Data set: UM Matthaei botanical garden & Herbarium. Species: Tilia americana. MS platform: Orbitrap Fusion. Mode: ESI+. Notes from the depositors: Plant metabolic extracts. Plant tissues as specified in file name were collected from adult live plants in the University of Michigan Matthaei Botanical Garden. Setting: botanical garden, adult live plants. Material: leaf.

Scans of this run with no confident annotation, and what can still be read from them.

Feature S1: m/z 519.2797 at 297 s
85.029,37 (C4H5O2+); 99.081,8 (C6H11O+); 103.039,44 (C4H7O3+); 121.101,12 (C9H13+); 127.039,59 (C6H7O3+); 145.049,66 (C6H9O4+); 163.060,55 (C6H11O5+); 177.164,100 (C13H21+); 187.060,6 (C8H11O5+); 195.174,33 (C13H23O+); 205.070,6 (C8H13O6+); 213.185,42 (C13H25O2+); 271.080,7 (C12H15O7+); 307.102,12 (C12H19O9+)
Annotation: C25H43O11+; most likely C25H42O11 as [M+H]+. No structure assigned.

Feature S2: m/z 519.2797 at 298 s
85.029,39 (C4H5O2+); 95.086,8 (C7H11+); 97.029,6 (C5H5O2+); 99.081,7 (C6H11O+); 103.039,40 (C4H7O3+); 121.101,11 (C9H13+); 127.039,57 (C6H7O3+); 145.049,61 (C6H9O4+); 163.060,55 (C6H11O5+); 177.164,100 (C13H21+); 195.174,30 (C13H23O+); 205.070,6 (C8H13O6+); 213.185,34 (C13H25O2+); 307.101,14 (C12H19O9+)
Annotation: C25H43O11+; most likely C25H42O11 as [M+H]+. No structure assigned.

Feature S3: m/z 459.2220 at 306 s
85.029,6 (C4H5O2+); 95.086,9 (C7H11+); 109.101,51 (C8H13+); 119.086,32 (C9H11+); 121.101,7 (C9H13+); 123.080,5 (C8H11O+); 127.039,8 (C6H7O3+); 133.101,11 (C10H13+); 135.117,85 (C10H15+); 137.096,8 (C9H13O+); 151.148,6 (C11H19+); 175.148,55 (C13H19+); 193.158,100 (C13H21O+); 211.169,95 (C13H23O2+)
Annotation: [M+H]+ of C22H34O10; a weak lead is CC1=CC(=O)CC(C)(C)C1CCC(C)OC1OC(COC(=O)CC(=O)O)C(O)C(O)C1O or something close to it. Likely class: Fatty Acyls.
Ranked candidates for C22H34O10 [M+H]+: 70% CC1=CC(=O)CC(C)(C)C1CCC(C)OC1OC(COC(=O)CC(=O)O)C(O)C(O)C1O; 30% not listed

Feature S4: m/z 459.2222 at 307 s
85.029,7 (C4H5O2+); 95.086,11 (C7H11+); 109.101,52 (C8H13+); 119.086,35 (C9H11+); 121.101,9 (C9H13+); 127.039,11 (C6H7O3+); 133.101,10 (C10H13+); 135.117,87 (C10H15+); 137.096,9 (C9H13O+); 145.050,6 (C6H9O4+); 175.148,61 (C13H19+); 193.158,90 (C13H21O+); 211.169,100 (C13H23O2+); 459.219,21 (C22H35O10+ (precursor))
Annotation: [M+H]+ of C22H34O10; a weak lead is CC1=CC(=O)CC(C)(C)C1CCC(C)OC1OC(COC(=O)CC(=O)O)C(O)C(O)C1O or something close to it. Likely class: Fatty Acyls.
Ranked candidates for C22H34O10 [M+H]+: 70% CC1=CC(=O)CC(C)(C)C1CCC(C)OC1OC(COC(=O)CC(=O)O)C(O)C(O)C1O; 30% not listed

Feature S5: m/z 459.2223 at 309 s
95.086,11 (C7H11+); 99.081,19 (C6H11O+); 107.086,7 (C8H11+); 109.101,51 (C8H13+); 119.086,35 (C9H11+); 121.101,9 (C9H13+); 127.039,13 (C6H7O3+); 133.101,14 (C10H13+); 135.117,94 (C10H15+); 137.096,8 (C9H13O+); 155.106,7 (C9H15O2+); 175.148,59 (C13H19+); 193.158,99 (C13H21O+); 211.169,100 (C13H23O2+)
Annotation: [M+H]+ of C22H34O10; a weak lead is CC1=CC(=O)CC(C)(C)C1CCC(C)OC1OC(COC(=O)CC(=O)O)C(O)C(O)C1O or something close to it. Likely class: Fatty Acyls.
Ranked candidates for C22H34O10 [M+H]+: 70% CC1=CC(=O)CC(C)(C)C1CCC(C)OC1OC(COC(=O)CC(=O)O)C(O)C(O)C1O; 30% not listed

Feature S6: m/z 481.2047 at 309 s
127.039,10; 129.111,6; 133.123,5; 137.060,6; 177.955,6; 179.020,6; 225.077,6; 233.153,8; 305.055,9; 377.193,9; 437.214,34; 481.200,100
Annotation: Precursor loses CO2 to 437.214. By mass alone: 133.123 C7H17O2+.

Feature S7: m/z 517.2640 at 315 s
85.029,47 (C4H5O2+); 99.081,78 (C6H11O+); 103.039,50 (C4H7O3+); 121.101,11 (C9H13+); 127.039,100 (C6H7O3+); 135.117,11 (C10H15+); 145.049,78 (C6H9O4+); 163.060,50 (C6H11O5+); 175.148,21 (C13H19+); 187.060,13 (C8H11O5+); 193.158,54 (C13H21O+); 211.169,26 (C13H23O2+); 271.080,12 (C12H15O7+); 517.263,73 (C25H41O11+ (precursor))
Annotation: C25H41O11+; most likely C25H40O11 as [M+H]+. No structure assigned.

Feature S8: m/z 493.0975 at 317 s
167.070,11 (C9H11O3+); 317.065,100 (C16H13O7+); 493.097,18 (C22H21O13+ (precursor))
Annotation: Ion formula probably C22H21O13+. Likely class: Flavonoids.
Ranked candidates: 13% COc1cc(-c2oc3cc(O)cc(O)c3c(=O)c2OC2OC(C(=O)O)C(O)C(O)C2O)ccc1O as [M+H]+; 4% COc1c(OC2OC(C(=O)O)C(O)C(O)C2O)cc2oc(-c3ccc(O)c(O)c3)cc(=O)c2c1O as [M+H]+; 4% COc1cc(-c2[o+]c3cc(O)cc(O)c3cc2OC2OC(C(=O)O)C(O)C(O)C2O)cc(O)c1O as [M]+; 79% not listed

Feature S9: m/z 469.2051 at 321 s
289.141,32 (C15H22NaO4+); 307.151,100 (C15H24NaO5+); 469.202,23 (C21H34NaO10+ (precursor))
Annotation: [M+Na]+ of C21H34O10; a weak lead is CC(=CCC(COC1OC(CO)C(O)C(O)C1O)C(C)C(=O)O)CC1CC(C)C(=O)O1 or something close to it.
Ranked candidates for C21H34O10 [M+Na]+: 23% CC(=CCC(COC1OC(CO)C(O)C(O)C1O)C(C)C(=O)O)CC1CC(C)C(=O)O1; 77% not listed

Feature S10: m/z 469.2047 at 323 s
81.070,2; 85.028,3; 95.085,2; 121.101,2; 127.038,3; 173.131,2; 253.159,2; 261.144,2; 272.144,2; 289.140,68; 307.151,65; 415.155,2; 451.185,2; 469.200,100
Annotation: Formula candidates: C21H34NaO10+ 0.58. Top candidate: [M+Na]+ of C21H34O10. Assuming C21H34NaO10+: main product ions: 307.151 C15H24NaO5+, 289.140 C15H22NaO4+, 127.038 C6H7O3+, 85.028 C4H5O2+. Precursor loses C6H10O5 to 307.151, C6H12O6 to 289.140.

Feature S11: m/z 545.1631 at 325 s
85.029,1 (C4H5O2+); 182.115,1; 251.067,1 (C14H12NaO3+); 317.083,15 (C11H18NaO9+); 321.030,1; 501.278,2; 545.162,100 (C25H30NaO12+ (precursor))
Annotation: Ion formula probably C25H30NaO12+.
Ranked candidates for C25H30O12 [M+Na]+: 14% Lysidiside l, Oc1ccc(C=Cc2cc(O)cc(OC3OC(COC4OCC(O)C(O)C4O)C(O)C(O)C3O)c2)cc1; 4% Lysidiside m, OCC1OC(OC2C(Oc3cc(O)cc(C=Cc4ccc(O)cc4)c3)OCC(O)C2O)C(O)C(O)C1O; 3% O=C(OCc1ccccc1)c1ccccc1OC1OC(CO)C(O)C(O)C1OC1OCC(O)(CO)C1O; 79% not listed

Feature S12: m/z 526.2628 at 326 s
127.039,19 (C6H7O3+); 139.898,8; 145.050,8 (C6H9O4+); 163.061,21 (C6H11O5+); 236.162,16; 329.179,9; 333.958,12; 333.990,12; 364.208,78; 398.214,100; 410.179,12 (C20H28NO8+); 428.189,35; 482.241,10
Annotation: Ion formula probably C26H40NO10+. This scan alone may not settle the call.

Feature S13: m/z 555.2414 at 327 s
261.146,43 (C14H22NaO3+); 317.084,21 (C11H18NaO9+); 393.225,1; 555.239,100 (C25H40NaO12+ (precursor))
Annotation: Ion formula probably C25H40NaO12+. This scan alone may not settle the call.

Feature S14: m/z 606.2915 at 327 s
85.029,3; 109.029,3; 127.039,5 (C6H7O3+); 187.060,3; 358.237,100 (C22H32NO3+); 562.300,41 (C30H44NO9+); 606.290,40 (C31H44NO11+ (precursor))
Annotation: Ion formula probably C31H44NO11+.

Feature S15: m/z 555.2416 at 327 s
65.899,1; 100.065,1; 156.951,1; 218.001,1; 261.146,39 (C14H22NaO3+); 265.845,1; 317.084,19 (C11H18NaO9+); 333.077,1; 393.226,1; 403.119,4; 440.359,1; 507.374,1; 555.238,100 (C25H40NaO12+ (precursor))
Annotation: Ion formula probably C25H40NaO12+. This scan alone may not settle the call.
